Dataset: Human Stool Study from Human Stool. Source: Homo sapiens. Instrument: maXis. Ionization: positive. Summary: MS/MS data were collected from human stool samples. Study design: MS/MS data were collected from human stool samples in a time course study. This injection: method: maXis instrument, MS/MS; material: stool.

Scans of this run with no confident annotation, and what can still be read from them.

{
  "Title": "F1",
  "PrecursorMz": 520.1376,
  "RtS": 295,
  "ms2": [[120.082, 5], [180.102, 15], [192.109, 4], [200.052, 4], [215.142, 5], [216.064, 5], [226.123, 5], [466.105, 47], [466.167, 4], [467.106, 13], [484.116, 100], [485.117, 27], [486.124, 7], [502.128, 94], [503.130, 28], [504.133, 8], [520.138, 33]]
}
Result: Precursor loses H2O to 502.128, 2 H2O to 484.116, 3 H2O to 466.105. Tentative formulas, best first: C20H24F2N3O11+ 0.14.

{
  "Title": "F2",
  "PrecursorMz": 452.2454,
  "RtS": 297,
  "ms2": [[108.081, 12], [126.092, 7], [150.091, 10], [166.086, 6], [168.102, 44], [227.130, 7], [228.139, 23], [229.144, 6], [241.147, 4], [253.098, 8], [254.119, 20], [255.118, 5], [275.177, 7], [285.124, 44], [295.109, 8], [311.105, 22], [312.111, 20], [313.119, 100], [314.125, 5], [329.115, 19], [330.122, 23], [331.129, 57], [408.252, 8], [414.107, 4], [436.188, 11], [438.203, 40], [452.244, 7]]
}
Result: By mass alone: 126.092 C7H12NO+, 108.081 C7H10N+.

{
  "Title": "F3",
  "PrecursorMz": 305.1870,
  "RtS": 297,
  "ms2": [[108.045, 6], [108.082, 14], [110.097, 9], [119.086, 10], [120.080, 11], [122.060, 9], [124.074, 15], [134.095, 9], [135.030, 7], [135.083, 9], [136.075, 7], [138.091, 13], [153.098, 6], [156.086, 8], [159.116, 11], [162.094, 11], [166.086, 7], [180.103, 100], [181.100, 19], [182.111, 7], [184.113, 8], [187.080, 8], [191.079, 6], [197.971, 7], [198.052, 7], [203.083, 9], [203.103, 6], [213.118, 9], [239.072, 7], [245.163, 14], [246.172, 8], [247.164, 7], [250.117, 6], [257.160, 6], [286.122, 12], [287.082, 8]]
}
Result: Ion formula probably C17H25N2O3+. This scan alone may not settle the call. Confidence 0.71.
Assigned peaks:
- 245.163 = C15H21N2O+
- 191.079 = C10H11N2O2+
- 184.113 = C13H14N+
- 181.100 = C14H13+
- 180.103 = C10H14NO2+
- 166.086 = C9H12NO2+
- 159.116 = C12H15+
- 138.091 = C8H12NO+
- 136.075 = C8H10NO+
- 134.095 = C9H12N+
- 124.074 = C7H10NO+
- 122.060 = C7H8NO+
- 120.080 = C8H10N+
- 119.086 = C9H11+
- 110.097 = C7H12N+
- 108.045 = C6H6NO+

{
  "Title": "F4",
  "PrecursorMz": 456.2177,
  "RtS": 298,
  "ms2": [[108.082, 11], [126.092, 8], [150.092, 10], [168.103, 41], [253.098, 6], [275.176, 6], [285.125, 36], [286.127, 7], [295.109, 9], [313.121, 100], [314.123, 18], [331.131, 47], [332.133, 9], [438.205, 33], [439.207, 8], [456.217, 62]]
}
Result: Precursor loses H2O to 438.205. By mass alone: 150.092 C9H12NO+, 108.082 C7H10N+.

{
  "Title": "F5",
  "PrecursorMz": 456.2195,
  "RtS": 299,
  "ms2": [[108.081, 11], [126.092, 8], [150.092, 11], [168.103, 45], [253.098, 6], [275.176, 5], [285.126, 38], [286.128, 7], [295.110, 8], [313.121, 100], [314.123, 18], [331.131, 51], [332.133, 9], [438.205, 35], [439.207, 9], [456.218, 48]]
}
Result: By mass alone: 150.092 C9H12NO+, 126.092 C7H12NO+, 108.081 C7H10N+.

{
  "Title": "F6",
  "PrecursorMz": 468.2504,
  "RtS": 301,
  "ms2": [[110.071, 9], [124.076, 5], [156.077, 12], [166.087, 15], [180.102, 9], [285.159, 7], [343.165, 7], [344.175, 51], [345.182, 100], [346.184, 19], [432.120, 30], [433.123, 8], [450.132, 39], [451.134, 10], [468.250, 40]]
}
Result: Ion formula probably C26H34N3O5+. This scan alone may not settle the call. Confidence 0.75.
Assigned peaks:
- 468.250 = precursor
- 285.159 = C17H21N2O2+
- 180.102 = C10H14NO2+
- 166.087 = C9H12NO2+
- 124.076 = C7H10NO+
- 110.071 = C5H8N3+

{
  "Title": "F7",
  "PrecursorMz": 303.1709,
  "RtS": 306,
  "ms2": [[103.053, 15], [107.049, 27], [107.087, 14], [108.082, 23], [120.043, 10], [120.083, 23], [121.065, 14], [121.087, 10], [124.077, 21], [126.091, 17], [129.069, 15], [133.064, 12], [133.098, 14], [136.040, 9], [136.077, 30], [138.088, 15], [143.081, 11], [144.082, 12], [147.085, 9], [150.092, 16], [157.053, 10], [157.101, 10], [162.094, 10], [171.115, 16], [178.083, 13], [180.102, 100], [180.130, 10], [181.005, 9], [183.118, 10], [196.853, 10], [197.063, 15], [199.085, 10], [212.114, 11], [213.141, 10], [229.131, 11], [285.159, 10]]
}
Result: Ion C17H23N2O3+, likely [M+H]+ of C17H22N2O3; structure open. This scan alone may not settle the call. Confidence 0.78.
Assigned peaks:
- 285.159 = C17H21N2O2+
- 229.131 = C14H17N2O+
- 199.085 = C12H11N2O+
- 180.102 = C10H14NO2+
- 171.115 = C13H15+
- 157.101 = C12H13+
- 150.092 = C9H12NO+
- 144.082 = C10H10N+
- 143.081 = C6H11N2O2+
- 133.098 = C5H13N2O2+
- 133.064 = C9H9O+
- 129.069 = C10H9+
- 126.091 = C7H12NO+
- 124.077 = C7H10NO+
- 121.065 = C8H9O+
- 120.043 = C7H6NO+
- 107.049 = C7H7O+
- 103.053 = C8H7+

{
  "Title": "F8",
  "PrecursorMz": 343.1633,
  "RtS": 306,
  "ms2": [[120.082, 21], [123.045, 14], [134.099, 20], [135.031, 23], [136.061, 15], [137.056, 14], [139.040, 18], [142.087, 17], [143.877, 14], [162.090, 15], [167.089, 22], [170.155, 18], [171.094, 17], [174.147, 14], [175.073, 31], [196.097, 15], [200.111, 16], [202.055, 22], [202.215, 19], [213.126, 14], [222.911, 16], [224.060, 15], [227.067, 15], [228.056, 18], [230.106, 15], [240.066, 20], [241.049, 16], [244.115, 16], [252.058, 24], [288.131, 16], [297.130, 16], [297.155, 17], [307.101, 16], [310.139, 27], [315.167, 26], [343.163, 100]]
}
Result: Ion formula probably C17H24N2NaO4+. This ion alone may not settle the call.

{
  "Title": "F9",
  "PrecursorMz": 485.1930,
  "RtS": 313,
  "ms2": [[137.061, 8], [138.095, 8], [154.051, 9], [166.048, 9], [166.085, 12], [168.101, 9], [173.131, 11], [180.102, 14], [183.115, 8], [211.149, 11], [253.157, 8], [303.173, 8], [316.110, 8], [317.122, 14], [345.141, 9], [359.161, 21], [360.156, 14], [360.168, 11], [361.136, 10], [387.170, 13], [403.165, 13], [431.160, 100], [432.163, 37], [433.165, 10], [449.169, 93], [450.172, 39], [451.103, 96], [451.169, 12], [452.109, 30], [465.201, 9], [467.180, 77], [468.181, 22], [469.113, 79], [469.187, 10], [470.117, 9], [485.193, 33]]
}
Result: Precursor loses H2O to 467.180, 2 H2O to 449.169, 3 H2O to 431.160.

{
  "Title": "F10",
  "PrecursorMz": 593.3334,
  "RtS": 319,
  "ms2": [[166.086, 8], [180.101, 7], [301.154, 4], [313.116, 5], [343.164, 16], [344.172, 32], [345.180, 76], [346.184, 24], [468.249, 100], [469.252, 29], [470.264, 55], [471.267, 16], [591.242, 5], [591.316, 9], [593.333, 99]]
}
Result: [M+H]+ of C33H44N4O6; best candidate, uncertain: Urobilinogen, CCC1=C(C)C(Cc2[nH]c(Cc3[nH]c(CC4NC(=O)C(C)=C4CC)c(C)c3CCC(=O)O)c(CCC(=O)O)c2C)NC1=O. Class: Tetrapyrroles and derivatives. Confidence 0.58.
Chance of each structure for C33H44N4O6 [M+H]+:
- Urobilinogen, CCC1=C(C)C(Cc2[nH]c(Cc3[nH]c(CC4NC(=O)C(C)=C4CC)c(C)c3CCC(=O)O)c(CCC(=O)O)c2C)NC1=O (0.58)
- CCC=C(C)C(Cc1[nH]c(C=C2N=C(CC3NC(=O)C(C)=C3CC)C(C)=C2CCC(=O)O)c(CCC(=O)O)c1C)NC=O (0.04)
- CCC1=C(C)C(Cc2[nH]c(Cc3[nH]c(CC4NC(=O)C(CC)=C4C)c(C)c3CCC(=O)O)c(CCC(=O)O)c2C)NC1=O (0.04)
- something else (0.34)
Assigned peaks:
- 593.333 = precursor
- 345.180 = C19H25N2O4+
- 343.164 = C19H23N2O4+
- 301.154 = C17H21N2O3+
- 180.101 = C10H14NO2+
- 166.086 = C9H12NO2+

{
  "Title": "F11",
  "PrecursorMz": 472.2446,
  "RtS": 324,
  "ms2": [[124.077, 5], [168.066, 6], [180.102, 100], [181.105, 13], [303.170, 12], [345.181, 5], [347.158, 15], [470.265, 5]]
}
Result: By mass alone: 124.077 C7H10NO+. Tentative formulas, best first: C23H39NO7P+ 0.38.

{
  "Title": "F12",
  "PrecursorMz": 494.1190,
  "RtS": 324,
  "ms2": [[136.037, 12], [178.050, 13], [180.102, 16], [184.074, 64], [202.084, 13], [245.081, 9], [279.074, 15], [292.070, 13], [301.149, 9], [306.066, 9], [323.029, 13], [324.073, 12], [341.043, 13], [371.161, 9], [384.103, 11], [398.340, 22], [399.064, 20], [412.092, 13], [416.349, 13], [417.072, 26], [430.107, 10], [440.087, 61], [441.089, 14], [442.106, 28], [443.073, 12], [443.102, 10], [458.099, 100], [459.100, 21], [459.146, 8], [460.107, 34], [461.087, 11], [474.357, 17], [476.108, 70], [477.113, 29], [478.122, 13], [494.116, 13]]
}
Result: Precursor loses H2O to 476.108, 2 H2O to 458.099, 3 H2O to 440.087.

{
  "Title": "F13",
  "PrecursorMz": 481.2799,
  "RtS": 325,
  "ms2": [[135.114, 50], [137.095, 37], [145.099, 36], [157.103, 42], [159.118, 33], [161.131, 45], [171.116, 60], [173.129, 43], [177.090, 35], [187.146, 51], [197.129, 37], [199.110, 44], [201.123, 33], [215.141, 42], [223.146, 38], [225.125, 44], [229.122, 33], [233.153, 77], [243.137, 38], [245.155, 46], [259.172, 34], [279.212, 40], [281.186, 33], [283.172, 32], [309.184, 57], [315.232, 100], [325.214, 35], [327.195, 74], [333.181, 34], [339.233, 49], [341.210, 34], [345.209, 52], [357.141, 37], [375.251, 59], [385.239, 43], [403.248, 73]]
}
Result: Ion formula probably C26H41O8+. This scan alone may not settle the call. Confidence 0.75.
Assigned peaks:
- 403.248 = C24H35O5+
- 385.239 = C24H33O4+
- 375.251 = C23H35O4+
- 339.233 = C23H31O2+
- 333.181 = C23H25O2+
- 315.232 = C21H31O2+
- 283.172 = C12H27O7+
- 245.155 = C16H21O2+
- 243.137 = C16H19O2+
- 233.153 = C15H21O2+
- 229.122 = C15H17O2+
- 223.146 = C17H19+
- 215.141 = C15H19O+
- 199.110 = C14H15O+
- 187.146 = C14H19+
- 177.090 = C11H13O2+
- 171.116 = C13H15+
- 161.131 = C12H17+
- 145.099 = C11H13+
- 137.095 = C9H13O+

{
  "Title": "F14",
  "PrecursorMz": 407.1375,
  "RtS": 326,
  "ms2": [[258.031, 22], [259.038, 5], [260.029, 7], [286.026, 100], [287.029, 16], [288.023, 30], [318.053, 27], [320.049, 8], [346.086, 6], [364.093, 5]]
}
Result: C20H23ClN2O5, seen as [M+H]+; assigned to Amlodipine metabolite M9, CCOC(=O)c1c(COCCN)nc(C)c(C(=O)OC)c1-c1ccccc1Cl. Much of the strong signal is not assigned to this ion.

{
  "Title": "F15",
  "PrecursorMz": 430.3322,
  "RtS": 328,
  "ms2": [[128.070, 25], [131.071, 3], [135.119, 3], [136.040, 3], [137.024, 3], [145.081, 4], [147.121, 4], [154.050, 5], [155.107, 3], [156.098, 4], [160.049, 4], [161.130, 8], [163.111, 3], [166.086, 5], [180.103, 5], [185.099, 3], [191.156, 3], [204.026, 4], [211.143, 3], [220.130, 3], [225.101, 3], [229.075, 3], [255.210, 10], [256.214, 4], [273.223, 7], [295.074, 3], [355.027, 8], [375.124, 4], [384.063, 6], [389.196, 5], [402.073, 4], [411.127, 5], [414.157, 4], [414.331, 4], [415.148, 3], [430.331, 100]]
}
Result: Ion formula probably C27H44NO3+.

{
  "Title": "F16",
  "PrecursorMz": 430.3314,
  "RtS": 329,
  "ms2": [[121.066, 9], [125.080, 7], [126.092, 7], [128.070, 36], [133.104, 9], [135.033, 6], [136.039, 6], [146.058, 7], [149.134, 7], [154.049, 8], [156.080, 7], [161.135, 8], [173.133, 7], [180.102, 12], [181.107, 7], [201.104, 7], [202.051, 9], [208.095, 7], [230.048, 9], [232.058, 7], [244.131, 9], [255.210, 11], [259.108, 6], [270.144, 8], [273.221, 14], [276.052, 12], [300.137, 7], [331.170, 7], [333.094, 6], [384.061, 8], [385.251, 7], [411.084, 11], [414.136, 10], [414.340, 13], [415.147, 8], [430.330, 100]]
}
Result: Ion formula probably C27H44NO3+.
